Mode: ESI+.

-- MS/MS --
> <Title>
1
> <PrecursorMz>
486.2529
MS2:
245.1151 100 [C15H17O3+]
217.1333 85 [C13H17N2O+]
244.1293 78
341.1819 74
120.0798 52
147.0756 21 [C5H11N2O3+]
213.1234 14 [C10H17N2O3+]
342.1837 12
246.1179 10
98.0581 10
130.0489 9 [C5H8NO3+]
218.1378 9
102.0539 9 [C4H8NO2+]
126.0542 8 [C6H8NO2+]
Interpretation: Tentative composition C21H36N5O8+. This spectrum alone may not be enough to confirm it. tR 3.9 min.

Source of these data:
Source: Photorhabdus or Xenorhabdus
Instrument: impact
Preparation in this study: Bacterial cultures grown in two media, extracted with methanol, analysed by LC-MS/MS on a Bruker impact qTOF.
Run details: method: Bruker impact qTOF LC-MS/MS; material: bacterial culture extract; extract: methanol
Dataset: PhotoXeno Thai screen
